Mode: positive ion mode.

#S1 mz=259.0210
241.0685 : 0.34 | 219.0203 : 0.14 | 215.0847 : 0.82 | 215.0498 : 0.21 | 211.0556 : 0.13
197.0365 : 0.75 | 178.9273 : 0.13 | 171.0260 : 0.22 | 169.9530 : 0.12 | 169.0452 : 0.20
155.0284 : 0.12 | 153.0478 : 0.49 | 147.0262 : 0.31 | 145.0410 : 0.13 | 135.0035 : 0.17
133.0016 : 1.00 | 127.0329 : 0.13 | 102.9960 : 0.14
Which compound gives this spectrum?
Tentative composition C9H11N2O3S2+. Observed at 182 s.

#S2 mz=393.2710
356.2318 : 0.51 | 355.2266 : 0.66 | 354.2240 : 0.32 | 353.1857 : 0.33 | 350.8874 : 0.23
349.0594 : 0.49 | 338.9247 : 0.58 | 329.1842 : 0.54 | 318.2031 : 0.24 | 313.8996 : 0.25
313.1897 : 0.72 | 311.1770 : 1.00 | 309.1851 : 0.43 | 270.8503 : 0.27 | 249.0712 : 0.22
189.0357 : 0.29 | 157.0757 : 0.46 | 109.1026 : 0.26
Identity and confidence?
Unassigned. Observed at 188 s.

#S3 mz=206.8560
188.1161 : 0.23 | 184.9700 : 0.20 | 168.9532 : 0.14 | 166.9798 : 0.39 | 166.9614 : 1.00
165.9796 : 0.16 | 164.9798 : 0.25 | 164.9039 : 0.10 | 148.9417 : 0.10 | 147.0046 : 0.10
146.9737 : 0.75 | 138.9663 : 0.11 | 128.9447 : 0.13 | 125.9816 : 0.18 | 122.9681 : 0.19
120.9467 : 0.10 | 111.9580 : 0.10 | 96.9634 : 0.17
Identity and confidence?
Reads as inorganic or metal-containing ion. Observed at 188 s.

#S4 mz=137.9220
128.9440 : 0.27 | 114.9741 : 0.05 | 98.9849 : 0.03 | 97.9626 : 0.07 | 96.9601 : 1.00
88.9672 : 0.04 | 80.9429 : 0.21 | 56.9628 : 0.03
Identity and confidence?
Reads as inorganic or metal-containing ion. Observed at 190 s.

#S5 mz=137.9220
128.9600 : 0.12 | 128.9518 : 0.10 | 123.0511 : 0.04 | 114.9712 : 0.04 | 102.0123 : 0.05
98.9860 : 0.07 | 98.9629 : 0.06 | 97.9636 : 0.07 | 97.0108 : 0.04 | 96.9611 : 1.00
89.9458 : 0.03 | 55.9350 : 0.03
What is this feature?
Reads as inorganic or metal-containing ion. Observed at 190 s.

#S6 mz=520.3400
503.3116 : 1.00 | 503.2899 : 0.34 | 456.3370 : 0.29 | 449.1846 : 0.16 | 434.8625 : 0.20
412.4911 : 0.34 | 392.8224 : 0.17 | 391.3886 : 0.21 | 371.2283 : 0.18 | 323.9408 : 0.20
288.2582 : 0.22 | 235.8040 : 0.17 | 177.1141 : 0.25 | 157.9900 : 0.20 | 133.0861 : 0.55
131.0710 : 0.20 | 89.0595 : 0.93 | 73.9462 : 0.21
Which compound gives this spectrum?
No confident match or formula. Observed at 194 s.

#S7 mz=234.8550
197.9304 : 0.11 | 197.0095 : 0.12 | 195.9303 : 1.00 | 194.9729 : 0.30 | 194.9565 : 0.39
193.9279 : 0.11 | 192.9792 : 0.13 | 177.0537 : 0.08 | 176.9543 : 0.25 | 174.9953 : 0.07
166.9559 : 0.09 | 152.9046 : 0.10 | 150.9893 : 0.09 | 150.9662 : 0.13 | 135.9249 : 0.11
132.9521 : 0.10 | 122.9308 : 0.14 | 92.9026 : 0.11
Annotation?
Reads as inorganic or metal-containing ion. Observed at 195 s.

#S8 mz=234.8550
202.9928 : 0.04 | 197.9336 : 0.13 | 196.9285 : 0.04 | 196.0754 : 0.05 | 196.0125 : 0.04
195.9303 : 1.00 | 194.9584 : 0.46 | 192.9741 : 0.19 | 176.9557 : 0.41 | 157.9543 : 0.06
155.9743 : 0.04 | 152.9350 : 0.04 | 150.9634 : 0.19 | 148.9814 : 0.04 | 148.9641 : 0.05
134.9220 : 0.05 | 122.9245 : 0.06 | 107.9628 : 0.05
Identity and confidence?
Reads as inorganic or metal-containing ion. Observed at 196 s.

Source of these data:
Species named by the depositors: Lecanicillium psalliotae
Instrument: Xevo TQ MS
This injection: strain: H35
Study: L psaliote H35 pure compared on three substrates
